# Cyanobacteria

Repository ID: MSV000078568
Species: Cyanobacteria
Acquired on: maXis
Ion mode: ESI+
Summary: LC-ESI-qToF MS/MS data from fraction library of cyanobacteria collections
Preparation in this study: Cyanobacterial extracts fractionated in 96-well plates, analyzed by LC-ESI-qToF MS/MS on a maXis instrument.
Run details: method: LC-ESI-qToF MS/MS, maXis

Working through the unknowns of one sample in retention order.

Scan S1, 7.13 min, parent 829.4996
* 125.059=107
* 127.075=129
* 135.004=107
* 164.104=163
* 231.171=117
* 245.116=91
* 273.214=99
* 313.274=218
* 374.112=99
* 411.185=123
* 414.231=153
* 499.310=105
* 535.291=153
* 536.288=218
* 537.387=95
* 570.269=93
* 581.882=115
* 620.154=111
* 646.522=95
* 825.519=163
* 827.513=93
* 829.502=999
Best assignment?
Best ion formula, uncertain: C44H70N5O8S+. What was isolated is the M+1 isotope of that ion. Confidence 0.56.

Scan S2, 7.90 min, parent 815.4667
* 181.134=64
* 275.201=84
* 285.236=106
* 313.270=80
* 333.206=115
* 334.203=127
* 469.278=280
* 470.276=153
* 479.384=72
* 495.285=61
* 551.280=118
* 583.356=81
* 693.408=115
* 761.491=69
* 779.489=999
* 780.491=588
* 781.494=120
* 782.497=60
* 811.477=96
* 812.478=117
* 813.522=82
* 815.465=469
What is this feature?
Best ion formula, uncertain: C44H64N4NaO9+. This ion alone may not settle the call. Much of the strong signal is not assigned to this ion.

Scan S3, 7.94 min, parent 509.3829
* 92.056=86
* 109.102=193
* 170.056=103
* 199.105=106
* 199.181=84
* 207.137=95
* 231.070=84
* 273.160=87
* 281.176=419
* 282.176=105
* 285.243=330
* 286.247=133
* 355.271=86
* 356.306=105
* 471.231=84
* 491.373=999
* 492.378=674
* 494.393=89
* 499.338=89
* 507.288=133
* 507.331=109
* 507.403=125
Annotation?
Best ion formula, uncertain: C30H53O6+. Confidence 0.63.

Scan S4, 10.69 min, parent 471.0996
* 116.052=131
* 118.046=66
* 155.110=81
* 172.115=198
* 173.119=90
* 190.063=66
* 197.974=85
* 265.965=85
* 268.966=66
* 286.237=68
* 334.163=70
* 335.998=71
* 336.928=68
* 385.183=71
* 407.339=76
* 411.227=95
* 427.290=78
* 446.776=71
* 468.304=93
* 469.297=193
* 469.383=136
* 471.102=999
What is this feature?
Likely inorganic or metal-containing ion. This scan alone may not settle the call. Confidence 0.64.

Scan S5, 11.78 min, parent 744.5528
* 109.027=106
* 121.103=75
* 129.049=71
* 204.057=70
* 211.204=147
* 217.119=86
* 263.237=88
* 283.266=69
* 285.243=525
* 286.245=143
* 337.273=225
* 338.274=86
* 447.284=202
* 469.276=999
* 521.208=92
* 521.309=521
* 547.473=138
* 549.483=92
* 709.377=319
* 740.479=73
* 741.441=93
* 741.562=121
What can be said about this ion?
Best ion formula, uncertain: C41H79NO8P+. Confidence 0.58.
